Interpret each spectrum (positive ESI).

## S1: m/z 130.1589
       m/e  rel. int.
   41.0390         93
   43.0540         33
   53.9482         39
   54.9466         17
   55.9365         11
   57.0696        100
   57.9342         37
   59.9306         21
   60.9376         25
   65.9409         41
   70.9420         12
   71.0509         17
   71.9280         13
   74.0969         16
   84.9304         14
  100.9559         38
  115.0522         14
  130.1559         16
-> Ion formula C8H20N+; adduct and structure open. Much of the strong signal is not assigned to this ion.

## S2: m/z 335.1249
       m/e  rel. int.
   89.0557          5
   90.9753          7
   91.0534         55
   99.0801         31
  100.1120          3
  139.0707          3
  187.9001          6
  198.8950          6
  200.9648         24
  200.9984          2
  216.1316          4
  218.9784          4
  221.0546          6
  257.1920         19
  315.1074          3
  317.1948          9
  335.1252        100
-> Best ion formula, uncertain: C19H20NaO4+. Class: Benzene and substituted derivatives. (p = 0.52).
Peak formulas, by exact mass: 335.1252 C19H20NaO4+ (precursor) | 99.0801 C6H11O+ | 91.0534 C7H7+
Candidates for C19H20O4 [M+Na]+, with the chance of each: Benzyl butyl phthalate, CCCCOC(=O)c1ccccc1C(=O)OCc1ccccc1, p=0.39 | none of these, p=0.61

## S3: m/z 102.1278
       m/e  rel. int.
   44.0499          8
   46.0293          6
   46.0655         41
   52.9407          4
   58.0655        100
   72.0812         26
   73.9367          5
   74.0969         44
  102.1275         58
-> [M+H]+ of C6H15N, probably Triethylamine, CCN(CC)CC. Class: Organonitrogen compounds. (p = 0.80).
Peak formulas, by exact mass: 102.1275 C6H16N+ (precursor) | 74.0969 C4H12N+ loss of C2H4 | 72.0812 C4H10N+ loss of C2H6 | 58.0655 C3H8N+ loss of C3H8 | 46.0655 C2H8N+ loss of C4H8 | 44.0499 C2H6N+ loss of C4H10
Candidates for C6H15N [M+H]+, with the chance of each: Triethylamine, CCN(CC)CC, p=0.80 | none of these, p=0.20

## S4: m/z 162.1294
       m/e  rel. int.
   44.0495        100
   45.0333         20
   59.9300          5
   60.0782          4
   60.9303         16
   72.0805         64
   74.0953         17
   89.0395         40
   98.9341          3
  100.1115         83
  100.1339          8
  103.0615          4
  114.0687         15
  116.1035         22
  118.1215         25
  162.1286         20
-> Small ions: 100.1115 C6H14N+, 74.0953 C4H12N+, 72.0805 C4H10N+, 44.0495 C2H6N+.

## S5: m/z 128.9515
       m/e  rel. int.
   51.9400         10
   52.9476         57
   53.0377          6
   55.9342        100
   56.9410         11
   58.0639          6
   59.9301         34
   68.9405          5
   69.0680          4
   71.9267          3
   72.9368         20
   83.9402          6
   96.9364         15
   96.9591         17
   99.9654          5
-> Likely inorganic or metal-containing ion. (p = 0.80).

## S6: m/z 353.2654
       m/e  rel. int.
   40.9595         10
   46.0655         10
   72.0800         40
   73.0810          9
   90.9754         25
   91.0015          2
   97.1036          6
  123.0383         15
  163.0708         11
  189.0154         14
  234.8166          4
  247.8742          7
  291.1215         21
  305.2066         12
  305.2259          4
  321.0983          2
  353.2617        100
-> Small ions: 72.0800 C4H10N+, 46.0655 C2H8N+.

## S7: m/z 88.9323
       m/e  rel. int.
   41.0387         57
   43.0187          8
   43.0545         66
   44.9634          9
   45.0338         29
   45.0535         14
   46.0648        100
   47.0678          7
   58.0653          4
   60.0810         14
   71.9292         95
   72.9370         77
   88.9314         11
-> Probably not a sample metabolite as such: iron adduct ion, FeHO2+. (p = 0.97).

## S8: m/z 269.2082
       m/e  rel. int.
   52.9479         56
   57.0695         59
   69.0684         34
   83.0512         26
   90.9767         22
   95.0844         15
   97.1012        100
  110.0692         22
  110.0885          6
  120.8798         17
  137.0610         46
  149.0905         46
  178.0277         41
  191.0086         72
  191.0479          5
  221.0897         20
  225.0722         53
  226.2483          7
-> Small ions: 57.0695 C4H9+.

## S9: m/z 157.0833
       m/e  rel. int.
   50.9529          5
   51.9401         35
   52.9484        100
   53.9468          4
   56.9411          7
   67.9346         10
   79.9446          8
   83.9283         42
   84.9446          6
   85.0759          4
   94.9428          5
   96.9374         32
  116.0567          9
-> Likely inorganic or metal-containing ion. (p = 0.80).

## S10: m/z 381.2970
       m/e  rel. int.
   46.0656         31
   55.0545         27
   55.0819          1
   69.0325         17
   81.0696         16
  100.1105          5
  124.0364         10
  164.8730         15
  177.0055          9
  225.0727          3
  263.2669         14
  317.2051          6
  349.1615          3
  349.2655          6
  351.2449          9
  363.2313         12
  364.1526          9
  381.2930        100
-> Small ions: 81.0696 C6H9+, 55.0545 C4H7+, 46.0656 C2H8N+.

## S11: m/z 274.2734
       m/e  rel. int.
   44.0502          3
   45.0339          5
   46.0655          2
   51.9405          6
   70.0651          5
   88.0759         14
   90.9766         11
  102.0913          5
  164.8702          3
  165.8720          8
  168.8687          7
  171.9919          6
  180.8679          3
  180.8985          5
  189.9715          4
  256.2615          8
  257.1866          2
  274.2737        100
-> Tentatively Lauryldiethanolamine, CCCCCCCCCCCCN(CCO)CCO or a related isomer (C16H35NO2, [M+H]+).

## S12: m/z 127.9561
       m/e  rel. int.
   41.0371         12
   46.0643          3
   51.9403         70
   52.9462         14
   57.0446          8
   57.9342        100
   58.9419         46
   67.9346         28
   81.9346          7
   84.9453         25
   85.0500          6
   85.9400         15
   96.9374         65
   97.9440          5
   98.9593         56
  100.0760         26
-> Likely inorganic or metal-containing ion. (p = 0.80).

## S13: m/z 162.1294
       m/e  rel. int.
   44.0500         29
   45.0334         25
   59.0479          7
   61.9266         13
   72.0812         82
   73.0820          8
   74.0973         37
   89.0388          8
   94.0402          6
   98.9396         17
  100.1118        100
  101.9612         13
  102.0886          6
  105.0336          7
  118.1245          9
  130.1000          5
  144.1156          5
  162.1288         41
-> Small ions: 100.1118 C6H14N+, 89.0388 C7H5+, 44.0500 C2H6N+.

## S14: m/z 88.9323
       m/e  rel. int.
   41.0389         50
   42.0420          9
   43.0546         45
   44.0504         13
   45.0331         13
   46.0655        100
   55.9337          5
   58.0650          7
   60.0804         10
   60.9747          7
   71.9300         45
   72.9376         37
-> Probably not a sample metabolite as such: iron adduct ion, FeHO2+. (p = 0.97).

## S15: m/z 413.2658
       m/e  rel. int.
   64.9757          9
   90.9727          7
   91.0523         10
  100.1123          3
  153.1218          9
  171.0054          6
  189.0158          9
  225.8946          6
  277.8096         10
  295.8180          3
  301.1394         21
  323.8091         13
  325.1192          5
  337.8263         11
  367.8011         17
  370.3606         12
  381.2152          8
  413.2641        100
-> C24H38NaO4+; most likely C24H38O4 as [M+Na]+. No structure assigned.

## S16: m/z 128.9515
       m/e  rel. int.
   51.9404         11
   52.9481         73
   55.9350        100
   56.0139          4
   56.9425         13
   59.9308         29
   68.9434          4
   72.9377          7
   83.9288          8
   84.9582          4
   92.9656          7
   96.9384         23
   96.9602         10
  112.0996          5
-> Likely inorganic or metal-containing ion. (p = 0.80).

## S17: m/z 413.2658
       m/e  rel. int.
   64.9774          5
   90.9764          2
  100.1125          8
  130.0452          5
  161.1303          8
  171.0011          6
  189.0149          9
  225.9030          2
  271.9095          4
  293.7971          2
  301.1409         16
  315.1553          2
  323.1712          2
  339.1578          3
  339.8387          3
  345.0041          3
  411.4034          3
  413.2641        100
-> Tentatively Diisooctyl phthalate, CC(C)CCCCCOC(=O)c1ccccc1C(=O)OCCCCCC(C)C or a related isomer (C24H38O4, [M+Na]+).

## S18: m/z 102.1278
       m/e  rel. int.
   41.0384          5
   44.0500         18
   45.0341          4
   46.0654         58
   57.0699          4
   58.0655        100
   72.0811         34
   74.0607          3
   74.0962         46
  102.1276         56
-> [M+H]+ of C6H15N, probably Triethylamine, CCN(CC)CC. Class: Organonitrogen compounds. (p = 0.80).
Peak formulas, by exact mass: 102.1276 C6H16N+ (precursor) | 74.0962 C4H12N+ loss of C2H4 | 72.0811 C4H10N+ loss of C2H6 | 58.0655 C3H8N+ loss of C3H8 | 46.0654 C2H8N+ loss of C4H8 | 44.0500 C2H6N+ loss of C4H10 | 41.0384 C3H5+ loss of C3H11N
Candidates for C6H15N [M+H]+, with the chance of each: Triethylamine, CCN(CC)CC, p=0.80 | none of these, p=0.20

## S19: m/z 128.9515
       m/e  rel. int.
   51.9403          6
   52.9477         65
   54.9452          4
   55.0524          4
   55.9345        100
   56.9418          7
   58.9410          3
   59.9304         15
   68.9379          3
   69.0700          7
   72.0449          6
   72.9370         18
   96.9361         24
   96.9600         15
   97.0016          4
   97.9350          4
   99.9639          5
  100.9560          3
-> Likely inorganic or metal-containing ion. (p = 0.80).

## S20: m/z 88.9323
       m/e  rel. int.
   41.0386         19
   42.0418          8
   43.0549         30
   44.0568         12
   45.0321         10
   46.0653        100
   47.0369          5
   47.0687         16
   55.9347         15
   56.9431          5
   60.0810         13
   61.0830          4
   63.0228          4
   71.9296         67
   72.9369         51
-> Probably not a sample metabolite as such: iron adduct ion, FeHO2+. (p = 0.97).

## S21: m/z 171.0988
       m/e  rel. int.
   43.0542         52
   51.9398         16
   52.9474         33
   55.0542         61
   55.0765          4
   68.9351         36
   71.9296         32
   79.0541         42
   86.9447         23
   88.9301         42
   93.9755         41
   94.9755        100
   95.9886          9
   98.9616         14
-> Small ions: 43.0542 C3H7+.

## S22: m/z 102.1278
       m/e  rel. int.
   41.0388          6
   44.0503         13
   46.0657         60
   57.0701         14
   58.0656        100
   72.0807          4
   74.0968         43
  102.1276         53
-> [M+H]+ of C6H15N, probably Triethylamine, CCN(CC)CC. Class: Organonitrogen compounds. (p = 0.80).
Peak formulas, by exact mass: 102.1276 C6H16N+ (precursor) | 74.0968 C4H12N+ loss of C2H4 | 72.0807 C4H10N+ loss of C2H6 | 58.0656 C3H8N+ loss of C3H8 | 57.0701 C4H9+ loss of C2H7N | 46.0657 C2H8N+ loss of C4H8 | 44.0503 C2H6N+ loss of C4H10 | 41.0388 C3H5+ loss of C3H11N
Candidates for C6H15N [M+H]+, with the chance of each: Triethylamine, CCN(CC)CC, p=0.80 | none of these, p=0.20

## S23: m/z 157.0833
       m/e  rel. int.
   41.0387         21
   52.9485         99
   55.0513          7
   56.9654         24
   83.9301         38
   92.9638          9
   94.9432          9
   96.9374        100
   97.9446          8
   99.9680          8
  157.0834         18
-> Likely inorganic or metal-containing ion. (p = 0.80).

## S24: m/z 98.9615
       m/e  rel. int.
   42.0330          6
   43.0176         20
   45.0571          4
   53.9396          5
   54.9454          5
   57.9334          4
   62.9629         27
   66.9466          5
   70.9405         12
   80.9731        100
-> Likely inorganic or metal-containing ion. (p = 0.80).

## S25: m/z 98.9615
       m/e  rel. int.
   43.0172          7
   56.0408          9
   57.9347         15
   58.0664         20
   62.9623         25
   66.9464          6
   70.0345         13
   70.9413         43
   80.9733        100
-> Likely inorganic or metal-containing ion. (p = 0.80).

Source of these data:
Sample origin: Homo sapiens
Acquired on: 6545 Q-TOF LC/MS
Project: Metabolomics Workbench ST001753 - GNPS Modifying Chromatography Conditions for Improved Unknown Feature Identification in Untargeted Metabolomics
